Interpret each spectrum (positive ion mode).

MsmsSpectrum(id=1, precMz=298.2003, z="1+", peaks=[(223.0960, 10000), (253.1429, 6670, "C14H21O4+ (C2H7N lost)"), (181.0855, 3398, "C10H13O3+"), (235.1322, 2324, "C14H19O3+ (C2H9NO lost)"), (209.1168, 2184, "C12H17O3+ (C4H11NO lost)"), (252.0683, 1787), (224.1014, 1548), (194.0597, 1019), (139.0387, 925, "C7H7O3+"), (95.0852, 872, "C7H11+"), (111.0438, 862, "C6H7O2+"), (81.0697, 826, "C6H9+"), (205.0856, 768), (206.0628, 761)])
-> Likely formula C16H24O4 ([M+NH4]+, ion C16H28NO4+). Observed at 4.4 min.

MsmsSpectrum(id=2, precMz=415.3185, z="1+", peaks=[(119.0854, 10000, "C9H11+"), (271.2052, 4792, "C19H27O+"), (253.1946, 2893, "C19H25+"), (398.2684, 1984), (200.0914, 1730), (415.3200, 1720, "C27H43O3+ precursor"), (373.1194, 1201), (58.0653, 951), (157.1009, 941, "C12H13+"), (121.1011, 729, "C9H13+"), (345.1242, 706), (69.0699, 701, "C5H9+"), (272.2086, 652), (147.1166, 643, "C11H15+")])
-> Composition C27H43O3+; not identified further. A better scan would help confirm this. Observed at 6.0 min.
Candidates for C27H42O3 [M+H]+, with the chance of each: CC1CCC2(OC1)OC1C(O)C3C4CCC5CC=CCC5(C)C4CCC3(C)C1C2C (4%); Pseudodiosgenin, CC1=C(CCC(C)CO)OC2CC3C4CC=C5CC(O)CCC5(C)C4CCC3(C)C12 (3%); 3beta-HYDROXYISOALLOSPIROST-9(11)-ENE, CC1CCC2(OC1)OC1CC3C4CCC5CC(O)CCC5(C)C4=CCC3(C)C1C2C (3%); something else (90%)

MsmsSpectrum(id=3, precMz=889.5787, z="1+", peaks=[(445.2938, 10000, "C27H41O5+"), (427.2830, 4336, "C27H39O4+"), (409.2726, 3906, "C27H37O3+"), (267.1737, 3372, "C19H23O+"), (297.2203, 2336, "C21H29O+"), (113.0594, 1785, "C6H9O2+"), (85.0646, 1636, "C5H9O+"), (446.2970, 1370), (391.2618, 936, "C27H35O2+"), (351.2311, 838, "C24H31O2+"), (369.2417, 774, "C24H33O3+"), (428.2861, 695), (410.2767, 564), (86.0962, 515)])
-> Tentative composition C54H81O10+. This ion alone may not settle the call. Observed at 5.6 min.

MsmsSpectrum(id=4, precMz=371.2935, z="1+", peaks=[(371.2951, 10000, "C25H39O2+ precursor"), (353.2846, 7808), (74.0599, 5923), (95.0854, 5771, "C7H11+"), (81.0698, 5610, "C6H9+"), (109.1010, 5049, "C8H13+"), (147.0650, 4983), (107.0854, 4839, "C8H11+"), (119.0854, 4722, "C9H11+"), (121.1010, 4722, "C9H13+"), (135.1165, 4258, "C10H15+"), (129.0543, 4006), (93.0697, 3857, "C7H9+"), (161.1322, 3809, "C12H17+")])
-> Composition C25H39O2+; not identified further. Observed at 6.4 min.

MsmsSpectrum(id=5, precMz=705.4010, z="1+", peaks=[(705.4003, 10000, "C33H62NaO14+ precursor"), (543.3494, 2605, "C27H52NaO9+"), (89.0595, 624, "C4H9O2+"), (184.0730, 537, "C9H12O4+•"), (544.3531, 454), (71.0854, 374, "C5H11+"), (296.1483, 359), (133.0858, 353, "C6H13O3+"), (313.2718, 267), (303.2673, 229, "C21H35O+"), (57.0701, 214, "C4H9+"), (87.0439, 211, "C4H7O2+"), (155.0813, 206), (85.1011, 202, "C6H13+")])
-> Likely formula C33H62O14 ([M+Na]+, ion C33H62NaO14+). A better scan would help confirm this. Observed at 7.0 min.

MsmsSpectrum(id=6, precMz=641.4229, z="1+", peaks=[(352.1878, 10000), (194.1173, 3352, "C11H16NO2+"), (323.6772, 2632), (352.6892, 2410), (624.4015, 2393), (58.0653, 1383, "C3H8N+"), (453.3066, 1168, "C23H41N4O5+"), (157.0970, 1096, "C7H13N2O2+"), (70.0651, 811, "C4H8N+"), (212.1276, 565, "C11H18NO3+"), (625.3991, 551), (100.1118, 502, "C6H14N+"), (166.1221, 491, "C10H16NO+"), (309.6615, 461)])
-> Tentative composition C31H57N6O8+. This ion alone may not settle the call. Observed at 5.2 min.

MsmsSpectrum(id=7, precMz=433.1967, z="1+", peaks=[(240.1219, 10000, "C12H18NO4+"), (433.2008, 4861, "C22H29N2O7+ precursor"), (415.1849, 4807, "C22H27N2O6+ (H2O lost)"), (369.1797, 4526, "C21H25N2O4+ (CH2O2 + H2O lost)"), (206.0550, 4314), (333.0881, 4280), (391.1855, 4087, "C20H27N2O6+ (C2H2O lost)"), (329.1485, 3750, "C18H21N2O4+"), (311.1385, 3398, "C18H19N2O3+"), (316.1537, 3171, "C18H22NO4+"), (373.1747, 2202, "C20H25N2O5+ (C2H4O2 lost)"), (198.1122, 2079, "C10H16NO3+"), (120.0806, 2069, "C8H10N+"), (154.0858, 2067, "C8H12NO2+")])
-> Likely formula C22H28N2O7 ([M+H]+, ion C22H29N2O7+). Observed at 3.9 min.

MsmsSpectrum(id=8, precMz=289.1045, z="1+", peaks=[(289.1046, 10000, "C14H18NaO5+ precursor"), (151.0387, 2238, "C8H7O3+"), (165.0543, 964, "C9H9O3+"), (247.0958, 554, "C14H15O4+ (H3NaO lost)"), (207.0794, 433), (125.0013, 426), (271.0595, 371), (245.1140, 339, "C13H18NaO3+ (CO2 lost)"), (113.0595, 327, "C6H9O2+"), (207.1199, 305), (81.0697, 216, "C6H9+"), (166.0481, 216), (83.0852, 210, "C6H11+"), (253.1243, 207)])
-> Tentative composition C14H18NaO5+. This ion alone may not settle the call. Observed at 4.3 min.

MsmsSpectrum(id=9, precMz=389.1138, z="1+", peaks=[(319.1088, 10000, "C18H20ClO3+ (C3H2O2 lost)"), (389.1140, 6636, "C21H22ClO5+ precursor"), (333.0881, 1765, "C18H18ClO4+ (C3H4O lost)"), (347.1037, 1511, "C19H20ClO4+ (C2H2O lost)"), (205.0833, 1390), (320.1122, 1172), (370.2737, 888), (95.0853, 876, "C7H11+"), (81.0697, 731, "C6H9+"), (291.0776, 650, "C16H16ClO3+ (C5H6O2 lost)"), (235.0880, 565, "C14H16ClO+"), (93.0697, 497, "C7H9+"), (107.0853, 460, "C8H11+"), (361.1193, 458, "C20H22ClO4+ (CO lost)")])
-> Likely formula C21H21ClO5 ([M+H]+, ion C21H22ClO5+). Observed at 4.9 min.

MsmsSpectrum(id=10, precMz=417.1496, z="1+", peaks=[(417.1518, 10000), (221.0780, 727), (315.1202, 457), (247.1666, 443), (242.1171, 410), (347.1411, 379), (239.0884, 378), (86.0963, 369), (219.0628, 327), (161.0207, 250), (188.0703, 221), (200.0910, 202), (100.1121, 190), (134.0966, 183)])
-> Low-mass fragments fit 134.0966 C9H12N+, 100.1121 C6H14N+, 86.0963 C5H12N+. Commonly read as 86.0963 (leucine or isoleucine immonium), though other structures fit. Observed at 3.8 min.

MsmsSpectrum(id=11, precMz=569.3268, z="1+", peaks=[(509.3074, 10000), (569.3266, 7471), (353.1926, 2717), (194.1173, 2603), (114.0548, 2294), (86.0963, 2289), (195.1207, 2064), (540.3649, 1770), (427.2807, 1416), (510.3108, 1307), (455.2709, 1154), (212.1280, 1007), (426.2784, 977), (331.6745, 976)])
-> Precursor loses C2H4O2 to 509.3074. Low-mass fragments fit 114.0548 C5H8NO2+, 86.0963 C5H12N+. Commonly read as 86.0963 (leucine or isoleucine immonium), though other structures fit. Observed at 5.0 min.

MsmsSpectrum(id=12, precMz=1187.7657, z="1+", peaks=[(594.3839, 10000), (194.1170, 4631, "C11H16NO2+"), (453.3056, 4612), (481.3000, 4248), (114.0546, 3628, "C5H8NO2+"), (157.0967, 1793, "C7H13N2O2+"), (595.3868, 1567), (439.2899, 1190), (467.2844, 1052), (199.1435, 1041, "C10H19N2O2+"), (271.1644, 894, "C13H23N2O4+"), (86.0598, 844, "C4H8NO+"), (340.2217, 788, "C17H30N3O4+"), (175.1072, 714, "C7H15N2O3+")])
-> Tentative composition C60H103N10O14+. Likely class: Peptidomimetics. Observed at 5.5 min.

MsmsSpectrum(id=13, precMz=672.4271, z="1+", peaks=[(672.4284, 10000, "C34H59N5NaO7+ precursor"), (313.2729, 1393, "C19H37O3+"), (331.2832, 538), (239.2363, 353, "C16H31O+"), (644.4338, 257, "C33H59N5NaO6+ (CO lost)"), (95.0853, 250, "C7H11+"), (91.0387, 237, "C3H7O3+"), (71.0854, 229, "C5H11+"), (360.2236, 225, "C15H30N5O5+"), (100.1119, 224, "C6H14N+"), (57.0701, 211, "C4H9+"), (85.0282, 180, "C4H5O2+"), (83.0854, 168, "C6H11+"), (366.2352, 164)])
-> Likely formula C34H59N5O7 ([M+Na]+, ion C34H59N5NaO7+). This ion alone may not settle the call. Observed at 6.5 min.

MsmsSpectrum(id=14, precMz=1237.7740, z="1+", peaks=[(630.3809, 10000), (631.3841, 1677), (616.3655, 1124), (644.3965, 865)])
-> Composition C62H106N10NaO14+; not identified further. This ion alone may not settle the call. Some main peaks are unassigned, so the spectrum may be mixed. Observed at 6.1 min.

MsmsSpectrum(id=15, precMz=221.1170, z="1+", peaks=[(221.1164, 10000, "C13H17O3+ precursor"), (175.1113, 2120, "C12H15O+ (CH2O2 lost)"), (145.1008, 2023, "C11H13+ (C2H4O3 lost)"), (143.0853, 1478, "C11H11+ (C2H6O3 lost)"), (105.0696, 1458, "C8H9+"), (171.0800, 1416, "C12H11O+ (CH6O2 lost)"), (161.0957, 1407, "C11H13O+ (C2H4O2 lost)"), (119.0853, 1357, "C9H11+"), (133.1009, 1174, "C10H13+ (C3H4O3 lost)"), (162.1032, 967, "C11H14O+•"), (125.0230, 967, "C6H5O3+ (C7H12 lost)"), (189.0905, 901, "C12H13O2+ (CH4O lost)"), (147.0802, 817, "C10H11O+ (C3H6O2 lost)"), (123.0801, 806, "C8H11O+ (C5H6O2 lost)")])
-> Likely formula C13H16O3 ([M+H]+, ion C13H17O3+). Observed at 5.7 min.

MsmsSpectrum(id=16, precMz=417.3353, z="1+", peaks=[(200.0913, 10000), (399.3242, 9595, "C27H43O2+ (H2O lost)"), (398.2679, 8462), (99.0802, 6680, "C6H11O+"), (271.2051, 6543, "C19H27O+"), (81.0697, 6187, "C6H9+"), (399.2708, 4692), (253.1945, 3496), (417.3349, 3291, "C27H45O3+ precursor"), (156.1016, 3264), (133.1009, 3066, "C10H13+"), (159.1165, 3064, "C12H15+"), (255.2103, 2878, "C19H27+"), (168.1015, 2808)])
-> Composition C27H45O3+; not identified further. Likely class: Steroids and steroid derivatives. Observed at 6.4 min.
Candidates for C27H44O3 [M+H]+, with the chance of each: CC(CO)CCC1OC2CC3C4CC=C5CC(O)CCC5(C)C4CCC3(C)C2C1C (20%); Calcitriol, C=C1C(=CC=C2CCCC3(C)C2CCC3C(C)CCCC(C)(C)O)CC(O)CC1O (19%); Secalciferol, C=C1CCC(O)CC1=CC=C1CCCC2(C)C1CCC2C(C)CCC(O)C(C)(C)O (7%); something else (54%)

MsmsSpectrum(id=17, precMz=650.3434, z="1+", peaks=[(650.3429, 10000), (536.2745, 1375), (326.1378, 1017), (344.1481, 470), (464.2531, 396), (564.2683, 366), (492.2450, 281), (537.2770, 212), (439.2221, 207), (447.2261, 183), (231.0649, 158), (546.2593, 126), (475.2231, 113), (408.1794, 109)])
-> Tentative formulas, best first: C36H48N3O8+ 0.09. Observed at 4.4 min.

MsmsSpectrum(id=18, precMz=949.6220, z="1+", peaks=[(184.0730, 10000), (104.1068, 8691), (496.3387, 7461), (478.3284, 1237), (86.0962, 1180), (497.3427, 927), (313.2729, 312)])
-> Low-mass fragments fit 104.1068 C5H14NO+, 86.0962 C5H12N+. Commonly read as 104.1068 (choline), though other structures fit. Observed at 6.5 min.

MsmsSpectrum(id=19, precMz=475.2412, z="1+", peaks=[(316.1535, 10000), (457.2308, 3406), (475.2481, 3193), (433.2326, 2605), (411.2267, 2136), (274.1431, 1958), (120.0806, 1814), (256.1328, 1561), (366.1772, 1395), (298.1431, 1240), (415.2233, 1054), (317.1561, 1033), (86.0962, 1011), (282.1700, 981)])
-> Precursor loses H2O to 457.2308, CH2O2 + H2O to 411.2267. Low-mass fragments fit 120.0806 C8H10N+, 86.0962 C5H12N+. Commonly read as 120.0806 (phenylalanine immonium), though other structures fit. Tentative formulas, best first: C25H35N2O7+ 0.35. Observed at 4.7 min.

MsmsSpectrum(id=20, precMz=955.5750, z="1+", peaks=[(337.2727, 10000, "C21H37O3+"), (478.2914, 4836, "C23H45NO7P+"), (460.2809, 2371, "C23H43NO6P+"), (306.2784, 958, "C20H36NO+"), (338.2762, 897), (81.0697, 634, "C6H9+"), (263.2365, 521, "C18H31O+"), (479.2948, 498), (95.0853, 497, "C7H11+"), (155.0100, 407, "C3H8O5P+"), (109.1009, 356), (67.0542, 342), (216.0626, 329)])
-> Tentative composition C46H89N2O14P2+. Likely class: Glycerophospholipids. Observed at 6.2 min.

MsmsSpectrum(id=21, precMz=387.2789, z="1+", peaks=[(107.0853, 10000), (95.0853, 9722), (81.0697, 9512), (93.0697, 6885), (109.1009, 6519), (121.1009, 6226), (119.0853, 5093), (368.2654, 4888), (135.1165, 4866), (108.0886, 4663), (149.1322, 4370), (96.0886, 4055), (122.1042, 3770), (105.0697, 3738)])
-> Low-mass fragments fit 149.1322 C11H17+, 135.1165 C10H15+, 121.1009 C9H13+, 119.0853 C9H11+, 109.1009 C8H13+, 107.0853 C8H11+, 105.0697 C8H9+, 95.0853 C7H11+, 93.0697 C7H9+, 81.0697 C6H9+. Tentative formulas, best first: C27H35N2+ 0.21. Observed at 5.6 min.

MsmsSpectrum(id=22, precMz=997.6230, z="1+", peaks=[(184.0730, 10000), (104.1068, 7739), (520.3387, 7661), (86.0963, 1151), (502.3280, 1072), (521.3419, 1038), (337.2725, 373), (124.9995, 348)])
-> Low-mass fragments fit 104.1068 C5H14NO+, 86.0963 C5H12N+. Commonly read as 104.1068 (choline), though other structures fit. Observed at 6.2 min.

MsmsSpectrum(id=23, precMz=1230.8550, z="1+", peaks=[(607.4158, 10000), (270.1805, 3074, "C13H24N3O3+"), (480.3166, 2539), (157.0967, 2424, "C7H13N2O2+"), (183.1487, 1970, "C10H19N2O+"), (114.0547, 1954, "C5H8NO2+"), (608.4191, 1627), (242.1856, 1554, "C12H24N3O2+"), (338.2426, 1536, "C18H32N3O3+"), (452.3216, 1417), (100.1118, 1210, "C6H14N+"), (367.2321, 911), (213.1591, 617, "C11H21N2O2+"), (296.1960, 483, "C15H26N3O3+")])
-> Likely formula C31H54N6O6 ([2M+NH4]+, ion C62H112N13O12+). This ion alone may not settle the call. Observed at 5.3 min.

MsmsSpectrum(id=24, precMz=466.2902, z="1+", peaks=[(100.1119, 10000, "C6H14N+"), (208.0965, 3621, "C11H14NO3+"), (180.1015, 2742, "C10H14NO2+"), (293.1855, 2046, "C16H25N2O3+"), (466.2906, 1505, "C24H40N3O6+ precursor"), (198.1122, 1142, "C10H16NO3+"), (70.0651, 980, "C4H8N+"), (321.1800, 936, "C17H25N2O4+"), (226.1069, 778, "C11H16NO4+"), (101.1153, 394), (448.2782, 373)])
-> Tentative composition C24H40N3O6+. Observed at 4.4 min.

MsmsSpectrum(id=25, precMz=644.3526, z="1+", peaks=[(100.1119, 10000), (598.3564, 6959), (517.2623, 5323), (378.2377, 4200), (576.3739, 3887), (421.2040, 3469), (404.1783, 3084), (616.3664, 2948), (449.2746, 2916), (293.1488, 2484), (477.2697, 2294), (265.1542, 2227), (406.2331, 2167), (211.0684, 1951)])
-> Low-mass fragments fit 100.1119 C6H14N+. Observed at 6.3 min.

MsmsSpectrum(id=26, precMz=558.2947, z="1+", peaks=[(104.1068, 10000, "C5H14NO+"), (499.2212, 2310, "C23H41KO7P+ (C3H9N lost)"), (86.0963, 1844, "C5H12N+"), (558.2932, 1489, "C26H50KNO7P+ precursor"), (500.2248, 312)])
-> A weak lead: LPC 18:2, C26H50NO7P, [M+K]+. Observed at 6.3 min.

MsmsSpectrum(id=27, precMz=657.4523, z="1+", peaks=[(438.2951, 10000, "C23H40N3O5+"), (86.0963, 9517, "C5H12N+"), (212.1277, 6392, "C11H18NO3+"), (184.1328, 2330, "C10H18NO2+"), (439.2982, 1508), (523.3491, 1326, "C27H47N4O6+"), (325.2111, 798, "C17H29N2O4+"), (70.0650, 641, "C4H8N+"), (637.3573, 502), (213.1315, 488), (100.1119, 473, "C6H14N+"), (297.2165, 387)])
-> Tentative composition C32H61N6O8+. Observed at 4.4 min.

MsmsSpectrum(id=28, precMz=591.3502, z="1+", peaks=[(269.1893, 10000, "C19H25O+"), (411.2881, 4282, "C27H39O3+"), (429.2984, 2952, "C27H41O4+"), (451.2900, 1755, "C22H43O9+"), (192.1014, 1511), (155.0810, 1353), (353.2462, 1332, "C24H33O2+"), (114.0547, 1278), (479.2847, 1276), (386.2758, 1153), (270.1927, 1122), (309.6614, 1107), (100.1118, 956), (85.0282, 892, "C4H5O2+")])
-> Likely formula C33H50O9 ([M+H]+, ion C33H51O9+). Likely class: Steroids and steroid derivatives. A better scan would help confirm this. Observed at 5.3 min.

MsmsSpectrum(id=29, precMz=147.0438, z="1+", peaks=[(147.0438, 10000, "C9H7O2+ precursor"), (119.0489, 6357, "C8H7O+ (CO lost)"), (91.0540, 1997, "C7H7+ (C2O2 lost)"), (119.0853, 665), (118.0650, 453), (120.0521, 384), (123.9641, 298), (105.0697, 214)])
-> Composition C9H7O2+; not identified further. A better scan would help confirm this. Observed at 3.9 min.

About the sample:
Sample origin: Alternaria
MS platform: Q Exactive
Method: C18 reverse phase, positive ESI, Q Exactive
Material: fungal culture extract
Extract: ethyl acetate
Time: 3 weeks
Study: Chemical and Genetic Fungal Diversity
Tags: LCMS, ALTERNARIA
